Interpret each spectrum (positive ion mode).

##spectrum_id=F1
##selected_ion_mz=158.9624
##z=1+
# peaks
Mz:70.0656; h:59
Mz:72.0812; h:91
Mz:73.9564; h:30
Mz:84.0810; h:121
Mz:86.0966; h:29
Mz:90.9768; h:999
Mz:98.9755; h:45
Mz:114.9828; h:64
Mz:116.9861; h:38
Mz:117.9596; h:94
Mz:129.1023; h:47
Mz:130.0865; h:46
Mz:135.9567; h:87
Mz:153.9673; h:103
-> Reads as inorganic or metal-containing ion. RT 1.0 min.

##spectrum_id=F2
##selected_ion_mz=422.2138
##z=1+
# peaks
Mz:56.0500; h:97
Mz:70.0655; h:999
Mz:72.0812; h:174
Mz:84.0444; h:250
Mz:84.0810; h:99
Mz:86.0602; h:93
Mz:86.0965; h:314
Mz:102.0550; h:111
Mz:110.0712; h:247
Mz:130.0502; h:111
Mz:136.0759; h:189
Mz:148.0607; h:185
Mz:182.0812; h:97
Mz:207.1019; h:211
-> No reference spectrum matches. Tentative formulas, best first: C17H32N3O9+, score 0.30. Fragments with one fitting formula: 148.0607 C5H10NO4+, 136.0759 C8H10NO+, 130.0502 C5H8NO3+, 110.0712 C5H8N3+, 102.0550 C4H8NO2+, 86.0965 C5H12N+, 86.0602 C4H8NO+, 84.0810 C5H10N+, 84.0444 C4H6NO+, 72.0812 C4H10N+, 70.0655 C4H8N+, 56.0500 C3H6N+. RT 3.9 min.

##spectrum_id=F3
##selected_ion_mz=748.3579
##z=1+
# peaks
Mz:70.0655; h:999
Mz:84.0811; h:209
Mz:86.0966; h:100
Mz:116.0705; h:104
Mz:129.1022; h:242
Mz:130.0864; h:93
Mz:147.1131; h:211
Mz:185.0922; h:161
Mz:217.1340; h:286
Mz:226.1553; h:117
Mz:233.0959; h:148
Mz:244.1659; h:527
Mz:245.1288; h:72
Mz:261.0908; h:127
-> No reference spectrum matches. Tentative formulas, best first: C40H54N5O5S2+, score 0.10. Fragments with one fitting formula: 147.1131 C6H15N2O2+, 130.0864 C6H12NO2+, 129.1022 C6H13N2O+, 116.0705 C5H10NO2+, 86.0966 C5H12N+, 84.0811 C5H10N+, 70.0655 C4H8N+. RT 4.6 min.

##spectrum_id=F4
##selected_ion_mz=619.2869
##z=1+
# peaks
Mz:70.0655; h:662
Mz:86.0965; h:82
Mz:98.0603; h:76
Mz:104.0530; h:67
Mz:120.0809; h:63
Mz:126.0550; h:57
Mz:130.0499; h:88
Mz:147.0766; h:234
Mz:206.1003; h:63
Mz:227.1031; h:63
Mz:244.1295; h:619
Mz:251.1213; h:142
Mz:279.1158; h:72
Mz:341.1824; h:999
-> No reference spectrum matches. Formula: undetermined. Fragments with one fitting formula: 147.0766 C5H11N2O3+, 130.0499 C5H8NO3+, 126.0550 C6H8NO2+, 120.0809 C8H10N+, 98.0603 C5H8NO+, 86.0965 C5H12N+, 70.0655 C4H8N+. RT 5.2 min.

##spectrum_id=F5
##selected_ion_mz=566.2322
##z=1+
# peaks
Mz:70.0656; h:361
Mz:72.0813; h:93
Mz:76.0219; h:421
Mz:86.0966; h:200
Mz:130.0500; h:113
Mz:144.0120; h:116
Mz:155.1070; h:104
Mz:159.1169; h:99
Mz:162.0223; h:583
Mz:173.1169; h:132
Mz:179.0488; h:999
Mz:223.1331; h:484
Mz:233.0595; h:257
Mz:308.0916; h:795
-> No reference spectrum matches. Tentative formulas, best first: C30H36N3O6S+, score 0.18. Fragments with one fitting formula: 159.1169 C12H15+, 155.1070 C9H15O2+, 130.0500 C5H8NO3+, 86.0966 C5H12N+, 72.0813 C4H10N+, 70.0656 C4H8N+. RT 5.2 min.

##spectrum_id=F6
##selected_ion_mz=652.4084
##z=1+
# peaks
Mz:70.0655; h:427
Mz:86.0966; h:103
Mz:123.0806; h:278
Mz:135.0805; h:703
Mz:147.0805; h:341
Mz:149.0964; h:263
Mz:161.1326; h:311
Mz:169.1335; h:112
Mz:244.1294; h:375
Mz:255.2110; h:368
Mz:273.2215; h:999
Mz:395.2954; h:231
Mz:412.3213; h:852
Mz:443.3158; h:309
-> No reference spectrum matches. Formula: undetermined. Fragments with one fitting formula: 169.1335 C9H17N2O+, 161.1326 C12H17+, 149.0964 C10H13O+, 135.0805 C9H11O+, 123.0806 C8H11O+, 86.0966 C5H12N+, 70.0655 C4H8N+. RT 5.8 min.

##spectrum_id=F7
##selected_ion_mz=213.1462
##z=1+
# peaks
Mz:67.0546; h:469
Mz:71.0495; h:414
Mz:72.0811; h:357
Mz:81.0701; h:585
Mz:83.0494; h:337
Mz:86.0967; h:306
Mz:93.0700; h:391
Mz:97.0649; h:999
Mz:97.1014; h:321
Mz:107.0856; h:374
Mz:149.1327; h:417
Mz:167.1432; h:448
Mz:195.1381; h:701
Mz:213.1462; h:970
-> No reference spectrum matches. Formula: undetermined. RT 5.9 min.

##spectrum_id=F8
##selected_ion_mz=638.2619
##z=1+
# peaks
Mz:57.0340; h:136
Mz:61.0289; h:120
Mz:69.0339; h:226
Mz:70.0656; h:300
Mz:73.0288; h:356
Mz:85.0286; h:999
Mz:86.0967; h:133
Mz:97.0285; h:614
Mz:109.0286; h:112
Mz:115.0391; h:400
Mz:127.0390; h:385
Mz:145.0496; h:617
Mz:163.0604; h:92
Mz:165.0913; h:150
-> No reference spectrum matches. Tentative formulas, best first: C34H40NO11+, score 0.12. Fragments with one fitting formula: 163.0604 C6H11O5+, 127.0390 C6H7O3+, 115.0391 C5H7O3+, 109.0286 C6H5O2+, 97.0285 C5H5O2+, 86.0967 C5H12N+, 85.0286 C4H5O2+, 73.0288 C3H5O2+, 70.0656 C4H8N+, 69.0339 C4H5O+, 61.0289 C2H5O2+, 57.0340 C3H5O+. RT 6.0 min.

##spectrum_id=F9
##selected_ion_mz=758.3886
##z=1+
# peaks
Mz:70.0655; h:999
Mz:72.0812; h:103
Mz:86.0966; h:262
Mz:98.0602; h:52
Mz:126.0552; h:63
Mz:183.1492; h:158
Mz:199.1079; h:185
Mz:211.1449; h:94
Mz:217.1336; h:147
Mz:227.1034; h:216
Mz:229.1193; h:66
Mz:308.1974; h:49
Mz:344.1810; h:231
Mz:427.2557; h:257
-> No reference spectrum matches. Formula: undetermined. Fragments with one fitting formula: 126.0552 C6H8NO2+, 98.0602 C5H8NO+, 86.0966 C5H12N+, 72.0812 C4H10N+, 70.0655 C4H8N+. RT 6.0 min.

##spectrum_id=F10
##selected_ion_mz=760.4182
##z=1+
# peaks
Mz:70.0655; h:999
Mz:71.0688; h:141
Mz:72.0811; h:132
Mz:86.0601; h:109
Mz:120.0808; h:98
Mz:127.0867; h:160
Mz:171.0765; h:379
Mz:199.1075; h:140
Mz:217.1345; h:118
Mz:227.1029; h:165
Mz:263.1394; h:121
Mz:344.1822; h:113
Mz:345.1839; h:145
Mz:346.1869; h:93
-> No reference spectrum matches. Formula: undetermined. Fragments with one fitting formula: 171.0765 C7H11N2O3+, 127.0867 C6H11N2O+, 120.0808 C8H10N+, 86.0601 C4H8NO+, 72.0811 C4H10N+, 70.0655 C4H8N+. RT 6.2 min.

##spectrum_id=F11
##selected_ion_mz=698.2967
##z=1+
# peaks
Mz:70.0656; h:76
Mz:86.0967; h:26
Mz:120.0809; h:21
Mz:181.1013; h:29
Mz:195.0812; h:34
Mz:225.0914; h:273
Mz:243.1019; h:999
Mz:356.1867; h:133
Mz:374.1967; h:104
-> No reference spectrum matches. Tentative formulas, best first: C40H44NO10+, score 0.56. If right, neutral C40H43NO10, [M+H]+. If C40H44NO10+: fragment formulas: 374.1967 C21H28NO5+, 356.1867 C21H26NO4+, 243.1019 C15H15O3+, 225.0914 C15H13O2+, 70.0656 C4H8N+. RT 6.5 min.

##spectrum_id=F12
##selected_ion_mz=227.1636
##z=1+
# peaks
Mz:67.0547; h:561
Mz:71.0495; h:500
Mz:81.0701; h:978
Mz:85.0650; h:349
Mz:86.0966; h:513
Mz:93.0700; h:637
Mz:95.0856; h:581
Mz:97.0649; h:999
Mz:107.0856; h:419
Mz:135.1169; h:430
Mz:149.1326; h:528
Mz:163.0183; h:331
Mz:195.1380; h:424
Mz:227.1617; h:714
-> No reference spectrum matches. Formula: undetermined. Neutral losses: CH4O to 195.1380. Fragments with one fitting formula: 149.1326 C11H17+, 135.1169 C10H15+, 107.0856 C8H11+, 97.0649 C6H9O+, 95.0856 C7H11+, 93.0700 C7H9+, 85.0650 C5H9O+, 81.0701 C6H9+, 71.0495 C4H7O+, 67.0547 C5H7+. RT 6.7 min.

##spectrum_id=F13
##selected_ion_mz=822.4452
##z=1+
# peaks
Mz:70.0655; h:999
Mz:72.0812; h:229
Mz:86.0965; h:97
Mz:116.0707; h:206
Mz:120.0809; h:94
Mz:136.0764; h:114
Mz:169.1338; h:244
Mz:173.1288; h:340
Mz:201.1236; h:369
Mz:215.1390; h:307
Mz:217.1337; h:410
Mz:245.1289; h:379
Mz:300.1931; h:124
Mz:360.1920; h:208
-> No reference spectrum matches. Formula: undetermined. Fragments with one fitting formula: 173.1288 C8H17N2O2+, 169.1338 C9H17N2O+, 136.0764 C8H10NO+, 120.0809 C8H10N+, 116.0707 C5H10NO2+, 86.0965 C5H12N+, 72.0812 C4H10N+, 70.0655 C4H8N+. RT 6.8 min.

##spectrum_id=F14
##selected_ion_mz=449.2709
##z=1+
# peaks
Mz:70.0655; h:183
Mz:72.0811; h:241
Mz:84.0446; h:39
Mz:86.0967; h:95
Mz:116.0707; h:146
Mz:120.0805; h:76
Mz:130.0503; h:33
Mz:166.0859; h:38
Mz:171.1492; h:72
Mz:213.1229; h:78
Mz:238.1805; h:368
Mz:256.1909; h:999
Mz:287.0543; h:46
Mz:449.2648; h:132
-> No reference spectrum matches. Formula: undetermined. Fragments with one fitting formula: 171.1492 C9H19N2O+, 120.0805 C8H10N+, 116.0707 C5H10NO2+, 86.0967 C5H12N+, 72.0811 C4H10N+, 70.0655 C4H8N+. RT 6.9 min.

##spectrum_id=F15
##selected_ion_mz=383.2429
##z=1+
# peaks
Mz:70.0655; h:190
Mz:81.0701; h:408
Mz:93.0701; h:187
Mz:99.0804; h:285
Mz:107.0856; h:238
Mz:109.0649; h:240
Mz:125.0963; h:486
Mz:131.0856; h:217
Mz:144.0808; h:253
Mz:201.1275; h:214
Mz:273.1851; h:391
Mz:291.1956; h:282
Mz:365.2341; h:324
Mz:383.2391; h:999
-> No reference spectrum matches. Formula: undetermined. Fragments with one fitting formula: 144.0808 C10H10N+, 131.0856 C10H11+, 125.0963 C8H13O+, 109.0649 C7H9O+, 107.0856 C8H11+, 99.0804 C6H11O+, 93.0701 C7H9+, 81.0701 C6H9+, 70.0655 C4H8N+. RT 7.3 min.

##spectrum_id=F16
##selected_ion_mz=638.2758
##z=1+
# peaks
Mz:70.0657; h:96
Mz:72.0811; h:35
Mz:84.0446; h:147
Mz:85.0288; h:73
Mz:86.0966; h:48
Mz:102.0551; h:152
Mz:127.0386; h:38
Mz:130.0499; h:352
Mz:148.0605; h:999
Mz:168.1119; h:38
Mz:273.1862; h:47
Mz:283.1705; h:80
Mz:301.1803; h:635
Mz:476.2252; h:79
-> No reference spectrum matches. Formula: undetermined. Fragments with one fitting formula: 130.0499 C5H8NO3+, 102.0551 C4H8NO2+, 85.0288 C4H5O2+, 84.0446 C4H6NO+, 70.0657 C4H8N+. RT 7.7 min.

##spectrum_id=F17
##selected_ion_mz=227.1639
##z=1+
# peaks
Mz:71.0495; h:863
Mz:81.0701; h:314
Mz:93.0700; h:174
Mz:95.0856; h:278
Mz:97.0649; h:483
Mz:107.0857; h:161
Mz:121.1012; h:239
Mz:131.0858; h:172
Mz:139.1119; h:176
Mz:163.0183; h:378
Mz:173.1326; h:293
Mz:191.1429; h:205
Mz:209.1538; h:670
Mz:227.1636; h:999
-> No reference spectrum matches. Formula: undetermined. Neutral losses: H2O to 209.1538, 2 H2O to 191.1429, 3 H2O to 173.1326. Fragments with one fitting formula: 139.1119 C9H15O+, 121.1012 C9H13+, 107.0857 C8H11+, 97.0649 C6H9O+, 95.0856 C7H11+, 93.0700 C7H9+, 81.0701 C6H9+, 71.0495 C4H7O+. RT 8.0 min.

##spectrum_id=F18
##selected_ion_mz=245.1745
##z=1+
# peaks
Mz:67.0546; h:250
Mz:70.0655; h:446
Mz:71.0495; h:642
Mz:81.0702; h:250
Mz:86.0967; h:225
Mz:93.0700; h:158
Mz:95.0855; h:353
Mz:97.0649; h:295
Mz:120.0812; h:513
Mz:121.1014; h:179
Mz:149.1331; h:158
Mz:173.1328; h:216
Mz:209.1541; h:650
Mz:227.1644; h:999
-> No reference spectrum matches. Formula: undetermined. Neutral losses: H2O to 227.1644, 2 H2O to 209.1541. Fragments with one fitting formula: 120.0812 C8H10N+, 97.0649 C6H9O+, 95.0855 C7H11+, 86.0967 C5H12N+, 81.0702 C6H9+, 71.0495 C4H7O+, 70.0655 C4H8N+, 67.0546 C5H7+. RT 8.1 min.

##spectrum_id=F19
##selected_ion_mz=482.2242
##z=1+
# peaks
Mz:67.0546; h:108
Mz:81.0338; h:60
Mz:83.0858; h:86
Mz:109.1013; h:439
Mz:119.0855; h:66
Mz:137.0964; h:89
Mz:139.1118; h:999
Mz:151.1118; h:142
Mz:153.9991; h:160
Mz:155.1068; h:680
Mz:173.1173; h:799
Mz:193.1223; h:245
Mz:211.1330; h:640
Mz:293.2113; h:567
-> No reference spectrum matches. Tentative formulas, best first: C20H36NO12+, score 0.89. If right, neutral C20H32O12, [M+NH4]+. If C20H36NO12+: main product ions: 293.2113 C18H29O3+, 211.1330 C12H19O3+, 193.1223 C12H17O2+, 173.1173 C9H17O3+, 155.1068 C9H15O2+, 153.9991 C2H4NO7+, 151.1118 C10H15O+, 139.1118 C9H15O+, 137.0964 C9H13O+, 119.0855 C9H11+, 109.1013 C8H13+, 83.0858 C6H11+, 81.0338 C5H5O+, 67.0546 C5H7+. RT 8.1 min.

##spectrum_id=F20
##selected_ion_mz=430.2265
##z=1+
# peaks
Mz:67.0546; h:150; label:C5H7+
Mz:93.0703; h:112; label:C7H9+
Mz:97.1016; h:100; label:C7H13+
Mz:107.0855; h:164; label:C8H11+
Mz:135.0809; h:104; label:C9H11O+
Mz:146.0275; h:171; label:C5H8NO2S+
Mz:160.0433; h:259; label:C6H10NO2S+
Mz:165.0913; h:246; label:C10H13O2+
Mz:171.1021; h:176; label:C9H15O3+
Mz:214.0903; h:184; label:C10H16NO2S+
Mz:244.1004; h:354; label:C11H18NO3S+ (loss of C10H18O3)
Mz:245.1900; h:156; label:C17H25O+ (loss of C4H11NO5S)
Mz:291.1957; h:999; label:C18H27O3+ (loss of C3H9NO3S)
Mz:309.2079; h:95
-> Best ion formula, uncertain: C21H36NO6S+. RT 8.3 min.

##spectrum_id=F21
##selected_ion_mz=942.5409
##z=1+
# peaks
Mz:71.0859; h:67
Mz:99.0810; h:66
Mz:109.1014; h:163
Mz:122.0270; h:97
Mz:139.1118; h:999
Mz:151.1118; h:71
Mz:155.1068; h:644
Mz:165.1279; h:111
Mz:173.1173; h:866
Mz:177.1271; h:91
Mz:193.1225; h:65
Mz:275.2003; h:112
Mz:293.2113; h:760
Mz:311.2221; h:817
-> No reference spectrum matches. Formula: undetermined. Fragments with one fitting formula: 173.1173 C9H17O3+, 165.1279 C11H17O+, 155.1068 C9H15O2+, 151.1118 C10H15O+, 139.1118 C9H15O+, 109.1014 C8H13+, 99.0810 C6H11O+, 71.0859 C5H11+. RT 8.3 min.

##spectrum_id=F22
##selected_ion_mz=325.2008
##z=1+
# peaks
Mz:67.0546; h:497; label:C5H7+
Mz:73.0652; h:515; label:C4H9O+
Mz:81.0701; h:506; label:C6H9+
Mz:85.0286; h:577; label:C4H5O2+
Mz:95.0857; h:603; label:C7H11+
Mz:97.0651; h:622; label:C6H9O+
Mz:109.1012; h:706; label:C8H13+
Mz:119.0856; h:409; label:C9H11+
Mz:123.0805; h:479; label:C8H11O+
Mz:153.0914; h:460; label:C9H13O2+ (loss of C9H16O3)
Mz:173.1328; h:459; label:C13H17+ (loss of C5H12O5)
Mz:275.2007; h:999
Mz:289.1805; h:742; label:C18H25O3+ (loss of 2 H2O)
Mz:293.2112; h:517
-> The ion is C18H29O5+. RT 9.6 min.

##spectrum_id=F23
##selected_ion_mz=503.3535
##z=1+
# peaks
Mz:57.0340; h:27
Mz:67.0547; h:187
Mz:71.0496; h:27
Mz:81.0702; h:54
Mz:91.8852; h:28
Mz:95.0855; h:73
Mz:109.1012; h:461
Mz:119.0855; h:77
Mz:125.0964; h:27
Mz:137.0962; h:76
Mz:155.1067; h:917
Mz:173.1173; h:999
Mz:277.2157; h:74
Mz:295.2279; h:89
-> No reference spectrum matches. Tentative formulas, best first: C34H47O3+, score 0.53. If C34H47O3+: main product ions: 295.2279 C18H31O3+, 277.2157 C18H29O2+, 173.1173 C9H17O3+, 155.1067 C9H15O2+, 137.0962 C9H13O+, 119.0855 C9H11+, 109.1012 C8H13+, 95.0855 C7H11+, 81.0702 C6H9+, 67.0547 C5H7+. RT 9.7 min.

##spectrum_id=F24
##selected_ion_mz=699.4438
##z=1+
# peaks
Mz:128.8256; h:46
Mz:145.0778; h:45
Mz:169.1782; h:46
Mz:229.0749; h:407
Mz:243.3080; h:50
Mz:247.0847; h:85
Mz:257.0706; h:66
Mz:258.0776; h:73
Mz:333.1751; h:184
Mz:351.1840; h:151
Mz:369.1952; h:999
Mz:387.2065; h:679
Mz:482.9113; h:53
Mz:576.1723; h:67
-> Best ion formula, uncertain: C36H68KO10+. Another ion of the same compound would help confirm this. Some main peaks are unassigned, so the spectrum may be mixed. RT 9.7 min.

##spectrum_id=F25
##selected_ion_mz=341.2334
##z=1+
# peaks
Mz:67.0547; h:229; label:C5H7+
Mz:69.0702; h:231; label:C5H9+
Mz:79.0546; h:238; label:C6H7+
Mz:81.0701; h:312; label:C6H9+
Mz:95.0856; h:213; label:C7H11+
Mz:97.1014; h:344; label:C7H13+
Mz:119.0858; h:308; label:C9H11+
Mz:125.0963; h:472; label:C8H13O+
Mz:145.1016; h:249; label:C11H13+ (loss of C8H20O5)
Mz:147.0807; h:212; label:C10H11O+ (loss of C9H22O4)
Mz:189.1120; h:296; label:C9H17O4+ (loss of C10H16O)
Mz:221.1546; h:336; label:C14H21O2+ (loss of C5H12O3)
Mz:273.1855; h:563; label:C18H25O2+ (loss of CH8O3)
Mz:291.1956; h:999; label:C18H27O3+ (loss of CH6O2)
-> Best ion formula, uncertain: C19H33O5+. RT 10.1 min.

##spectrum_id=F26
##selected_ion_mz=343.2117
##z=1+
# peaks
Mz:71.0859; h:603; label:C5H11+
Mz:81.0701; h:245; label:C6H9+
Mz:95.0857; h:236; label:C7H11+
Mz:99.0805; h:525; label:C6H11O+
Mz:107.0856; h:376; label:C8H11+
Mz:109.1015; h:268; label:C8H13+
Mz:125.0966; h:219; label:C8H13O+
Mz:139.1119; h:482; label:C9H15O+
Mz:155.1071; h:244; label:C9H15O2+ (loss of C9H16O4)
Mz:173.1178; h:260; label:C9H17O3+ (loss of C9H14O3)
Mz:263.2005; h:389; label:C17H27O2+ (loss of CH4O4)
Mz:279.1950; h:220; label:C17H27O3+ (loss of CH2O2 + H2O)
Mz:293.2112; h:999
Mz:307.1902; h:997; label:C18H27O4+ (loss of 2 H2O)
-> The ion is C18H31O6+. RT 10.3 min.

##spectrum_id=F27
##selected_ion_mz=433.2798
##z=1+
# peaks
Mz:57.0704; h:89; label:C4H9+
Mz:67.0550; h:21
Mz:109.1017; h:22
Mz:127.1122; h:50; label:C8H15O+
Mz:135.1173; h:21
Mz:137.0459; h:999; label:C5H5N4O+
Mz:415.2692; h:105; label:C23H35N4O3+ (loss of H2O)
Mz:433.2808; h:140; label:C23H37N4O4+ (precursor)
-> Best ion formula, uncertain: C23H37N4O4+. RT 10.9 min.

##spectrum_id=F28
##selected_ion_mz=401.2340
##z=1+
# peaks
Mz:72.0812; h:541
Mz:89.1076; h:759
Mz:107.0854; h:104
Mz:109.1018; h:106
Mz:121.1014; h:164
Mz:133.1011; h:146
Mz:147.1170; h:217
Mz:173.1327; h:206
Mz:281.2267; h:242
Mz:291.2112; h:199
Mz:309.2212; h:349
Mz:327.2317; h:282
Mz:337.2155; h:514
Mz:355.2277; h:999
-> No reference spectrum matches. Formula: undetermined. Neutral losses: CH2O2 to 355.2277. Fragments with one fitting formula: 173.1327 C13H17+, 147.1170 C11H15+, 133.1011 C10H13+, 121.1014 C9H13+, 109.1018 C8H13+, 107.0854 C8H11+, 89.1076 C4H13N2+, 72.0812 C4H10N+. RT 11.1 min.

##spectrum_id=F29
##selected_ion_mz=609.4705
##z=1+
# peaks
Mz:67.0546; h:441; label:C5H7+
Mz:69.0703; h:183; label:C5H9+
Mz:71.0859; h:204; label:C5H11+
Mz:81.0701; h:730; label:C6H9+
Mz:93.0700; h:249; label:C7H9+
Mz:95.0856; h:695; label:C7H11+
Mz:97.1013; h:189; label:C7H13+
Mz:107.0856; h:246; label:C8H11+
Mz:109.1013; h:365; label:C8H13+
Mz:121.1013; h:252; label:C9H13+
Mz:123.1169; h:194; label:C9H15+
Mz:277.2166; h:325; label:C18H29O2+
Mz:279.2322; h:999; label:C18H31O2+
Mz:401.3415; h:184; label:C27H45O2+
-> Best ion formula, uncertain: C36H65O7+. Another ion of the same compound would help confirm this. RT 11.2 min.

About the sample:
Sample origin: Bacteroides thetaiotaomicron
Mass spectrometer: Q Exactive
Preparation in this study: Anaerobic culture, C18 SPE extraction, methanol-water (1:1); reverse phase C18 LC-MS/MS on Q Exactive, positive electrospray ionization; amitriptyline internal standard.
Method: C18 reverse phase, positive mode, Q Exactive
Time: 72 h
Strain: VPI-5482
Treatment: Tomato extract
Extract: C18 SPE, methanol-water (1:1)
Medium: PSB
Title: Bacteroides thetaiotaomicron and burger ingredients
